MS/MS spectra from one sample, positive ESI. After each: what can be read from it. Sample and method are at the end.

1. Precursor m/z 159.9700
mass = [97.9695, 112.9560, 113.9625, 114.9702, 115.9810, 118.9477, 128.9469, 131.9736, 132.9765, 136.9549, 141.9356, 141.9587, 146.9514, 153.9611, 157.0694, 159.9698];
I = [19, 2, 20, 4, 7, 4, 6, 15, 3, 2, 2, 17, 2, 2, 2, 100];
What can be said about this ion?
Reads as inorganic or metal-containing ion. Estimated probability 0.80. RT = 70 s

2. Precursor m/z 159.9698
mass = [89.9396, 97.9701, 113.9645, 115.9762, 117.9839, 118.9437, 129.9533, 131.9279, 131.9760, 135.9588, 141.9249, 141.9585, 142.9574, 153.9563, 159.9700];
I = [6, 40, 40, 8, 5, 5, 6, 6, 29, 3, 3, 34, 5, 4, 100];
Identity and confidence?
Reads as inorganic or metal-containing ion. Estimated probability 0.80. RT = 71 s

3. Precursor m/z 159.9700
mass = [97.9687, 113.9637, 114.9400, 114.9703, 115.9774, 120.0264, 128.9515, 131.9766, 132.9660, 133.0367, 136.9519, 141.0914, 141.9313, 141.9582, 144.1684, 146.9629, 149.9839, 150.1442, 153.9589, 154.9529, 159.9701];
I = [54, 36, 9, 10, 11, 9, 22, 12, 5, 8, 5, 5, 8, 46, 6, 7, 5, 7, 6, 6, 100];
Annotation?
Reads as inorganic or metal-containing ion. Estimated probability 0.80. RT = 72 s

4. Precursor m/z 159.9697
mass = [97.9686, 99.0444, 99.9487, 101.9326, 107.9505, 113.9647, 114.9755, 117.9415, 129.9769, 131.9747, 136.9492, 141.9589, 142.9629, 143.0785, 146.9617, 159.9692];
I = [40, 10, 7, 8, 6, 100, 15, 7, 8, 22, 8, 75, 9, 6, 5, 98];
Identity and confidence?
Reads as inorganic or metal-containing ion. Estimated probability 0.80. RT = 73 s

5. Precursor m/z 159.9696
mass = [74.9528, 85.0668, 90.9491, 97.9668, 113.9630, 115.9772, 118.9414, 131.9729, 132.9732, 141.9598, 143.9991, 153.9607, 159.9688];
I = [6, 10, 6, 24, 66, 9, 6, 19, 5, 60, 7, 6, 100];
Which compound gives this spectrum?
Reads as inorganic or metal-containing ion. Estimated probability 0.80. RT = 74 s

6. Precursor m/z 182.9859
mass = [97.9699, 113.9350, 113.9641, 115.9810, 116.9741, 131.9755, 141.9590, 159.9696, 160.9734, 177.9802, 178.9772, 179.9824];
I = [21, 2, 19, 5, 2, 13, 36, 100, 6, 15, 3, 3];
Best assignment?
Reads as inorganic or metal-containing ion. Estimated probability 0.80. RT = 76 s

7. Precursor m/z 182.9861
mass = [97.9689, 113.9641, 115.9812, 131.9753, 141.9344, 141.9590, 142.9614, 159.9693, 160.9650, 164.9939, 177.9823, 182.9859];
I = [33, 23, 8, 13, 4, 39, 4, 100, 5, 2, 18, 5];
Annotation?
Reads as inorganic or metal-containing ion. Estimated probability 0.80. RT = 77 s

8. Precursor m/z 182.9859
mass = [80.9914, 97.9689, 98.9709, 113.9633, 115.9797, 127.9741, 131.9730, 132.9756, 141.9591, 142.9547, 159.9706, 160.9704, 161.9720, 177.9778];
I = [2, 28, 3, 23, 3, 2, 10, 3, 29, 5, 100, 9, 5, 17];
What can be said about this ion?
Reads as inorganic or metal-containing ion. Estimated probability 0.80. RT = 78 s

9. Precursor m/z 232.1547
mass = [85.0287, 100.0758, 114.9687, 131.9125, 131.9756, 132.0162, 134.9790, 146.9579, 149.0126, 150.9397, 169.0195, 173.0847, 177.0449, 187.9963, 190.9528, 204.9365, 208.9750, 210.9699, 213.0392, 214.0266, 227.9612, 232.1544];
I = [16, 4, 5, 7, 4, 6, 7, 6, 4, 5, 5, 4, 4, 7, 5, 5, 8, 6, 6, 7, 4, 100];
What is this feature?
Ion formula probably C11H22NO4+. RT = 83 s

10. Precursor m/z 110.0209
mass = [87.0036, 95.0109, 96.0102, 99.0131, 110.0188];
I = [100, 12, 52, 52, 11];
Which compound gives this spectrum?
Likely magnesium adduct ion: MgC2H4N3O+. This scan alone may not settle the call. Estimated probability 0.89. RT = 84 s

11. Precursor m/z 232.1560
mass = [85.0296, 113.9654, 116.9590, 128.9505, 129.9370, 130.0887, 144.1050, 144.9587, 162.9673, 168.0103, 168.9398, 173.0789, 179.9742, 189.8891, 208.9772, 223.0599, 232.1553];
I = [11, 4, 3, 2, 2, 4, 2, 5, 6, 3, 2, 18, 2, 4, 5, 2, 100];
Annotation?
Ion formula probably C11H22NO4+. RT = 85 s

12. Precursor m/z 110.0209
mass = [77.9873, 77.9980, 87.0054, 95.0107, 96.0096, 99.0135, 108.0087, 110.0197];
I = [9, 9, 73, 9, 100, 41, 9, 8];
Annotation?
Likely magnesium adduct ion: MgC2H4N3O+. This scan alone may not settle the call. Estimated probability 0.84. RT = 86 s

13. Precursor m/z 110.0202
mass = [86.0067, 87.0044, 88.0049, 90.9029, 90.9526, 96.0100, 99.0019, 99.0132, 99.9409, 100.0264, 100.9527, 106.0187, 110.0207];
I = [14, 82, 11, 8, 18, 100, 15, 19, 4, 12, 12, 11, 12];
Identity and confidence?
Likely magnesium adduct ion: MgC2H4N3O+. This scan alone may not settle the call. Estimated probability 0.89. RT = 88 s

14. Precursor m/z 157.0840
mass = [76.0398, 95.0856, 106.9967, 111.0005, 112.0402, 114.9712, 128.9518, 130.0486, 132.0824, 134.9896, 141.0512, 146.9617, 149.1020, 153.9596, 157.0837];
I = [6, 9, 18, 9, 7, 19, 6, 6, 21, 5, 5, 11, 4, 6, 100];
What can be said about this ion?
Unassigned. RT = 89 s

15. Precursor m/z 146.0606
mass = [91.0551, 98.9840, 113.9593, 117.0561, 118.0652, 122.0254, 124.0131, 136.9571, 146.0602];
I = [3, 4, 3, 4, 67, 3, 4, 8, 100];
assignment = ["C7H7+ (C2HNO lost)", "", "", "", "C8H8N+ (CO lost)", "", "", "", "C9H8NO+ (precursor)"]
Identity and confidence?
Ion formula probably C9H8NO+. This scan alone may not settle the call. Estimated probability 0.90. RT = 91 s

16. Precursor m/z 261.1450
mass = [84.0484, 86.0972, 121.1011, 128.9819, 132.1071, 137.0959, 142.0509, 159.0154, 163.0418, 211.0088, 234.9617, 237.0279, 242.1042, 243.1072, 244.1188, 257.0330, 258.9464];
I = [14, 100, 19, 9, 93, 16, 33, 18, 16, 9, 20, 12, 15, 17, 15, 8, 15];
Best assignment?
Precursor loses NH3 to 244.1188. RT = 94 s

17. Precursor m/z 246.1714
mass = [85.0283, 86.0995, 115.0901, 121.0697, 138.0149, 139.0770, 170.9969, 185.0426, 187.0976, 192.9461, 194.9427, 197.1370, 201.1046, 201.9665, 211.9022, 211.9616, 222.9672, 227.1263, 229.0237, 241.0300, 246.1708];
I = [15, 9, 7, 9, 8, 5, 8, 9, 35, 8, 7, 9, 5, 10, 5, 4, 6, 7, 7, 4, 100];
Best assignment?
Ion formula C12H24NO4+; adduct and structure open. This scan alone may not settle the call. RT = 97 s

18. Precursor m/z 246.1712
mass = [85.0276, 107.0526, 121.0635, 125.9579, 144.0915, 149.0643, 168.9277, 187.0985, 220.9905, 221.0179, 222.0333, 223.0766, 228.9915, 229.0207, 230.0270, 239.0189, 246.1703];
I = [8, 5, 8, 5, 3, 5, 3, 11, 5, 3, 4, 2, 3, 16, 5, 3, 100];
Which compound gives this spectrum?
Ion formula C12H24NO4+; adduct and structure open. This scan alone may not settle the call. RT = 99 s

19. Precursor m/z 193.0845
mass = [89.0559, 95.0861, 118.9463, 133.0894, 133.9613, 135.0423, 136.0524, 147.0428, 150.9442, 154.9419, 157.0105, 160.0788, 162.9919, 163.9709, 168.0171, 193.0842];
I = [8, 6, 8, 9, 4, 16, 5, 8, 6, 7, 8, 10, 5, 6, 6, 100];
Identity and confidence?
Precursor loses C2H6O to 147.0428. RT = 103 s

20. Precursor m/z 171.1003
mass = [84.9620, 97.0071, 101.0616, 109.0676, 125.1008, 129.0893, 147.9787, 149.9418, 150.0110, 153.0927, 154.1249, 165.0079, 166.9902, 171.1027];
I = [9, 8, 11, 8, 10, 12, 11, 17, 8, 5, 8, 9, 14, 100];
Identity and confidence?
Ion formula probably C9H15O3+. This scan alone may not settle the call. RT = 104 s

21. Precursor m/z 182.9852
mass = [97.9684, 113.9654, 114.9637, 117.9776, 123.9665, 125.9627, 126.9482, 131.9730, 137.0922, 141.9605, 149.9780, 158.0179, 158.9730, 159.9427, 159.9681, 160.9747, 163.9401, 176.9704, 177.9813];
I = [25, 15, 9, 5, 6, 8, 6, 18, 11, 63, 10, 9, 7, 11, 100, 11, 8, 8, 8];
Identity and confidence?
Reads as inorganic or metal-containing ion. Estimated probability 0.80. RT = 108 s

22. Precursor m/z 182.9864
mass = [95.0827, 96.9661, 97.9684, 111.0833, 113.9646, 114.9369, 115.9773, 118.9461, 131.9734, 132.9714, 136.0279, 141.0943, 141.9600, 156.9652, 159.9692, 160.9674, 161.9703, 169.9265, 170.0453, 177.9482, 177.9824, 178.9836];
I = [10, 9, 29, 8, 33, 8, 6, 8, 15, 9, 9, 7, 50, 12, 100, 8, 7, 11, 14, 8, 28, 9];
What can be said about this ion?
Reads as inorganic or metal-containing ion. Estimated probability 0.80. RT = 109 s

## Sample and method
Source: Mus musculus
Acquired on: maXis
Study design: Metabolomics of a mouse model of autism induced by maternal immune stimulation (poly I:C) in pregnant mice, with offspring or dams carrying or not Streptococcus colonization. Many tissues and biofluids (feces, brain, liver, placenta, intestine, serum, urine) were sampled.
Sample metadata: treatment: poly I:C, Streptococcus; material: serum
Data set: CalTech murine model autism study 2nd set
